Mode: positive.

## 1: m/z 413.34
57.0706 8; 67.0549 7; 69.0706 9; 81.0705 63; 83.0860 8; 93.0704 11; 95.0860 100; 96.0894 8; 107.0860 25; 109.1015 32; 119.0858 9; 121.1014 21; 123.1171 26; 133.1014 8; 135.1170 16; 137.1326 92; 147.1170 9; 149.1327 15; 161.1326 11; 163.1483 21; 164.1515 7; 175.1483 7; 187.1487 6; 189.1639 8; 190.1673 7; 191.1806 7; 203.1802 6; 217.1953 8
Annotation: Fragments with one fitting formula: 163.1483 C12H19+, 137.1326 C10H17+, 119.0858 C9H11+, 109.1015 C8H13+, 107.0860 C8H11+, 95.0860 C7H11+, 93.0704 C7H9+, 83.0860 C6H11+, 81.0705 C6H9+, 69.0706 C5H9+. Formula: undetermined. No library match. It comes off at 7.0 min.

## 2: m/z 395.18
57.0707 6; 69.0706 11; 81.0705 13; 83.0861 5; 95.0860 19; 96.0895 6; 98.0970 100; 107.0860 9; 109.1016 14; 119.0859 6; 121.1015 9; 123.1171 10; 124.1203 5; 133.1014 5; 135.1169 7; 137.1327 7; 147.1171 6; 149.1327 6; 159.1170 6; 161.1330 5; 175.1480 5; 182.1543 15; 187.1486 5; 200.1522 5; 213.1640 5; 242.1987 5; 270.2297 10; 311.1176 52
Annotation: Fragments with one fitting formula: 137.1327 C10H17+, 119.0859 C9H11+, 109.1016 C8H13+, 107.0860 C8H11+, 98.0970 C6H12N+, 95.0860 C7H11+, 81.0705 C6H9+. Formula: undetermined. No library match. It comes off at 6.8 min.

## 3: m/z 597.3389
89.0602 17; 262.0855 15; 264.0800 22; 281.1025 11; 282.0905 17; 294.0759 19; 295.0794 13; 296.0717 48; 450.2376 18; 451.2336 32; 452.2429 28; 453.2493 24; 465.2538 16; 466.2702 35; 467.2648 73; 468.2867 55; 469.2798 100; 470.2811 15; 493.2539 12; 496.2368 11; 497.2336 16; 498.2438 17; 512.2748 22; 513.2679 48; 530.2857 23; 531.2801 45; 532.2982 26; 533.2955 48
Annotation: Fragments with one fitting formula: 89.0602 C4H9O2+. Formula: undetermined. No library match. It comes off at 7.0 min.

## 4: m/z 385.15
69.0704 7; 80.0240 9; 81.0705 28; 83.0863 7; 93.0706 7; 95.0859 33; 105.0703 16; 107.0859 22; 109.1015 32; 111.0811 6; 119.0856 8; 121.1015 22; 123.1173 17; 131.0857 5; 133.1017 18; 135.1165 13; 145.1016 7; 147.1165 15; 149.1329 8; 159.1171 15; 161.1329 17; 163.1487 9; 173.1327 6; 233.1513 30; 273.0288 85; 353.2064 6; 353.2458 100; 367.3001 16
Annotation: Fragments with one fitting formula: 163.1487 C12H19+, 131.0857 C10H11+, 119.0856 C9H11+, 111.0811 C7H11O+, 109.1015 C8H13+, 107.0859 C8H11+, 105.0703 C8H9+, 95.0859 C7H11+, 93.0706 C7H9+, 81.0705 C6H9+, 80.0240 C3H2N3+, 69.0704 C5H9+. Formula: undetermined. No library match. It comes off at 6.8 min.

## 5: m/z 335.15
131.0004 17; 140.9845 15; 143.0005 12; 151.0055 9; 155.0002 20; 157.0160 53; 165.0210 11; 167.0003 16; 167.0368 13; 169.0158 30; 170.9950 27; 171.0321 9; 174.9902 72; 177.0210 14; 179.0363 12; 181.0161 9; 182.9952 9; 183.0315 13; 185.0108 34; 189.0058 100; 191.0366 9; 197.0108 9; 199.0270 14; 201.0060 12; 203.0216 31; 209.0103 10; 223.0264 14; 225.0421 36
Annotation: Probably not a sample metabolite as such: nickel adduct ion, NiC16H27N3O+. Estimated probability 0.84. It comes off at 6.9 min.

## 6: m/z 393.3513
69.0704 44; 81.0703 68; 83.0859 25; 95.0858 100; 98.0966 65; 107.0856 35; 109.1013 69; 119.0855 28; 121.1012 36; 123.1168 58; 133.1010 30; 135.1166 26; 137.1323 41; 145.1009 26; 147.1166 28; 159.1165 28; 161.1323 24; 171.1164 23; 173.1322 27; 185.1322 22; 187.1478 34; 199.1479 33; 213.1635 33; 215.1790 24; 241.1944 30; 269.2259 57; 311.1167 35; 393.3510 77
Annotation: Fragments with one fitting formula: 171.1164 C13H15+, 137.1323 C10H17+, 119.0855 C9H11+, 109.1013 C8H13+, 107.0856 C8H11+, 98.0966 C6H12N+, 95.0858 C7H11+, 83.0859 C6H11+, 81.0703 C6H9+, 69.0704 C5H9+. Formula: undetermined. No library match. It comes off at 6.8 min.

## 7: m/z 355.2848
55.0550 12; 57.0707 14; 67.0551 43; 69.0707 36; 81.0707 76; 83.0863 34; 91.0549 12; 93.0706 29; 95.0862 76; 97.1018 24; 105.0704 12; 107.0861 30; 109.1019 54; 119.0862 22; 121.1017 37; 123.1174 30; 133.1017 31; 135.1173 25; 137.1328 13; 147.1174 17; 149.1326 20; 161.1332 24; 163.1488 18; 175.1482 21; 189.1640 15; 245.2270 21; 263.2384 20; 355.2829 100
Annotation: Fragments with one fitting formula: 163.1488 C12H19+, 137.1328 C10H17+, 119.0862 C9H11+, 109.1019 C8H13+, 107.0861 C8H11+, 105.0704 C8H9+, 97.1018 C7H13+, 95.0862 C7H11+. Formula: undetermined. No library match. It comes off at 7.0 min.

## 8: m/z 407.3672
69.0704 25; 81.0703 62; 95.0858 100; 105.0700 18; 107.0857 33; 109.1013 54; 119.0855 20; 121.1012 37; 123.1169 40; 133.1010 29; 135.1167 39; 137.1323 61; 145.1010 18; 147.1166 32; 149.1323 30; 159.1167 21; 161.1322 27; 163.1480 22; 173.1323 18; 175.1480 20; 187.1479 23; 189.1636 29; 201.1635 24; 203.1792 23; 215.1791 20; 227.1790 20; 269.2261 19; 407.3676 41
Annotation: Fragments with one fitting formula: 163.1480 C12H19+, 137.1323 C10H17+, 119.0855 C9H11+, 109.1013 C8H13+, 107.0857 C8H11+, 105.0700 C8H9+, 95.0858 C7H11+, 81.0703 C6H9+, 69.0704 C5H9+. Formula: undetermined. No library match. It comes off at 6.9 min.

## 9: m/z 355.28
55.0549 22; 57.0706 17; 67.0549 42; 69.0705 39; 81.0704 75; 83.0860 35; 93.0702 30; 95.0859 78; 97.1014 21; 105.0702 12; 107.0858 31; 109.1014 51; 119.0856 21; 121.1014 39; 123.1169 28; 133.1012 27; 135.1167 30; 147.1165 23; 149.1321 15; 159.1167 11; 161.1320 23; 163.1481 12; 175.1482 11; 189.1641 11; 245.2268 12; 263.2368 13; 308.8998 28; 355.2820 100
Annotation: Fragments with one fitting formula: 119.0856 C9H11+, 109.1014 C8H13+, 107.0858 C8H11+, 105.0702 C8H9+, 97.1014 C7H13+, 95.0859 C7H11+, 93.0702 C7H9+, 83.0860 C6H11+, 81.0704 C6H9+, 69.0705 C5H9+, 67.0549 C5H7+. Formula: undetermined. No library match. It comes off at 6.9 min.

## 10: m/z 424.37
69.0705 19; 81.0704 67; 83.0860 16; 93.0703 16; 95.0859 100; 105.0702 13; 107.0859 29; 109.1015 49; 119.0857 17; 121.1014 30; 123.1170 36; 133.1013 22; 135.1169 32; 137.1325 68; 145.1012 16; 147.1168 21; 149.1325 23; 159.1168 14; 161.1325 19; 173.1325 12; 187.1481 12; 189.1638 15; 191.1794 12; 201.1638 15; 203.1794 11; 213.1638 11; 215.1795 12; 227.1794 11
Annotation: Fragments with one fitting formula: 137.1325 C10H17+, 119.0857 C9H11+, 109.1015 C8H13+, 107.0859 C8H11+, 105.0702 C8H9+, 95.0859 C7H11+, 93.0703 C7H9+, 83.0860 C6H11+, 81.0704 C6H9+, 69.0705 C5H9+. Formula: undetermined. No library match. It comes off at 6.9 min.

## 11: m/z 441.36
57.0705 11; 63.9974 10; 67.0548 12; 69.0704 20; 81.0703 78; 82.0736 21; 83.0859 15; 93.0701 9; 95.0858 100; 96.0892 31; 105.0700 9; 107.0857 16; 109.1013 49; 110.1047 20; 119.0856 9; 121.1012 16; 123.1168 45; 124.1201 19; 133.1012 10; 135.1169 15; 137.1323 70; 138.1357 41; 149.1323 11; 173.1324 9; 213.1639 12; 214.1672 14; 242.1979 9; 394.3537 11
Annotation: Fragments with one fitting formula: 137.1323 C10H17+, 119.0856 C9H11+, 109.1013 C8H13+, 107.0857 C8H11+, 105.0700 C8H9+, 95.0858 C7H11+, 93.0701 C7H9+, 83.0859 C6H11+, 81.0703 C6H9+, 69.0704 C5H9+, 67.0548 C5H7+, 57.0705 C4H9+. Formula: undetermined. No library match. It comes off at 6.8 min.

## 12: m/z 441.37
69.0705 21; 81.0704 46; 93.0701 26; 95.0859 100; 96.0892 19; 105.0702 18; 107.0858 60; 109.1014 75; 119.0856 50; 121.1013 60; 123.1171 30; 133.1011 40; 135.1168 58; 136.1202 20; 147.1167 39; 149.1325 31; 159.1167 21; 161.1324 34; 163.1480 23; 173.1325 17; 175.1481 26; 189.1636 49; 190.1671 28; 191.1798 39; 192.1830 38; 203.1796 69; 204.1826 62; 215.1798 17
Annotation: Fragments with one fitting formula: 163.1480 C12H19+, 119.0856 C9H11+, 109.1014 C8H13+, 107.0858 C8H11+, 105.0702 C8H9+, 95.0859 C7H11+, 93.0701 C7H9+, 81.0704 C6H9+, 69.0705 C5H9+. Formula: undetermined. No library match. It comes off at 7.0 min.

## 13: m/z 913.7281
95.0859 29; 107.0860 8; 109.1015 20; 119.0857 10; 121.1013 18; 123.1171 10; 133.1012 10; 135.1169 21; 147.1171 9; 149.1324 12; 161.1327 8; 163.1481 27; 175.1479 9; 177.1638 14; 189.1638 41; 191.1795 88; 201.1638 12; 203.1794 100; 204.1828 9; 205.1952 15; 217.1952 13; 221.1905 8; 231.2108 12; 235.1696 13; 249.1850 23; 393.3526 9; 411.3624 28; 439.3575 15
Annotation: Fragments with one fitting formula: 163.1481 C12H19+, 119.0857 C9H11+, 109.1015 C8H13+, 107.0860 C8H11+, 95.0859 C7H11+. Formula: undetermined. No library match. It comes off at 6.8 min.

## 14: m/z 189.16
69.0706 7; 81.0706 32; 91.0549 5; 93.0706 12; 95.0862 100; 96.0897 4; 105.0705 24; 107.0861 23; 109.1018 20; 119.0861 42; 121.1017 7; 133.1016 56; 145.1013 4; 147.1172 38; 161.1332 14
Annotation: Possibly a dimer of the ion at 95.0862. Fragments with one fitting formula: 109.1018 C8H13+. Formula: undetermined. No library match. It comes off at 7.0 min.

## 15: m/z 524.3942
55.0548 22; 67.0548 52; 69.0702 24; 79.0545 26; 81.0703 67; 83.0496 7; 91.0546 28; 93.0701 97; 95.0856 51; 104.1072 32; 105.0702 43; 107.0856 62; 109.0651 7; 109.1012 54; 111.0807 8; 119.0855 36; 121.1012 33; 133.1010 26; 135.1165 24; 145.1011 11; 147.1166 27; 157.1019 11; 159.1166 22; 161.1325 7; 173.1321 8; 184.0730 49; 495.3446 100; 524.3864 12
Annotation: Fragments with one fitting formula: 157.1019 C12H13+, 119.0855 C9H11+, 111.0807 C7H11O+, 109.1012 C8H13+, 109.0651 C7H9O+, 107.0856 C8H11+, 105.0702 C8H9+, 104.1072 C5H14NO+, 95.0856 C7H11+, 93.0701 C7H9+, 91.0546 C7H7+, 83.0496 C5H7O+, 81.0703 C6H9+, 79.0545 C6H7+, 69.0702 C5H9+, 67.0548 C5H7+, 55.0548 C4H7+. Formula: undetermined. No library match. It comes off at 6.8 min.

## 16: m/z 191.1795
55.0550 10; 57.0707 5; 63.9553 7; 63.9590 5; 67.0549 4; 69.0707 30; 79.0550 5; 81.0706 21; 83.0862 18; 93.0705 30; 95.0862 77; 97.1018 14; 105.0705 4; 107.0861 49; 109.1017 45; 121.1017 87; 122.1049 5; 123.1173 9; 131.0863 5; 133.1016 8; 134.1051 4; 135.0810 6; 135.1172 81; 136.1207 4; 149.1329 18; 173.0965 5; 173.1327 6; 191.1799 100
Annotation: Fragments with one fitting formula: 109.1017 C8H13+, 107.0861 C8H11+, 105.0705 C8H9+, 97.1018 C7H13+, 95.0862 C7H11+, 93.0705 C7H9+, 67.0549 C5H7+. Formula: undetermined. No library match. It comes off at 6.9 min.

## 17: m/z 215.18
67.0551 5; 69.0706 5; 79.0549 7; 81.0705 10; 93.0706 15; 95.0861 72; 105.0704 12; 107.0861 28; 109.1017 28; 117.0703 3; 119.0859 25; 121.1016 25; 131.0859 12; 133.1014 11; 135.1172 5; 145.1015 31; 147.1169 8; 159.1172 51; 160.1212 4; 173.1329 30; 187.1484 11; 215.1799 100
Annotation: Fragments with one fitting formula: 131.0859 C10H11+, 119.0859 C9H11+, 109.1017 C8H13+, 107.0861 C8H11+, 105.0704 C8H9+, 95.0861 C7H11+, 93.0706 C7H9+, 81.0705 C6H9+, 79.0549 C6H7+, 69.0706 C5H9+. Formula: undetermined. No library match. It comes off at 7.0 min.

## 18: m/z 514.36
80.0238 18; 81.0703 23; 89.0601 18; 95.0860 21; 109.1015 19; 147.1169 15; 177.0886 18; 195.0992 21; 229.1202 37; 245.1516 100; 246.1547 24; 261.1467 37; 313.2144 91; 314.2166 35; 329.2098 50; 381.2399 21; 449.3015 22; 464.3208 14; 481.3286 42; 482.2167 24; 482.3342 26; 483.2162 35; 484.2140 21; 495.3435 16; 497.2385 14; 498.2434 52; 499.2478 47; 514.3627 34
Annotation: Best ion formula, uncertain: C32H49O5+. The selected precursor is its M+1 isotope peak. It comes off at 6.8 min.

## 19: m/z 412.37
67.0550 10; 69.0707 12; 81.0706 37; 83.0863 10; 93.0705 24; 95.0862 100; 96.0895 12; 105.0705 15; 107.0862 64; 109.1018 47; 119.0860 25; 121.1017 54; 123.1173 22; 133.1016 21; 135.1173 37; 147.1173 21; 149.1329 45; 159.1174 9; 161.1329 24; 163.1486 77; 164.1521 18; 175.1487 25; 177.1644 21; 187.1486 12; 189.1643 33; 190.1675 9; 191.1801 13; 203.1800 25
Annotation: Fragments with one fitting formula: 163.1486 C12H19+, 119.0860 C9H11+, 109.1018 C8H13+, 107.0862 C8H11+, 105.0705 C8H9+, 95.0862 C7H11+, 93.0705 C7H9+. Formula: undetermined. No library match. It comes off at 7.0 min.

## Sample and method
Sample origin: Euphorbiaceae
Instrument: Q-Exactive Plus
Preparation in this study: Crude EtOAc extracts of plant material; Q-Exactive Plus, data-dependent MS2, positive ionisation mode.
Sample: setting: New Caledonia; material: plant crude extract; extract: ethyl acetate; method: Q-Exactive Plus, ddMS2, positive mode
Title: New Caledonian Euphorbiaceae part1
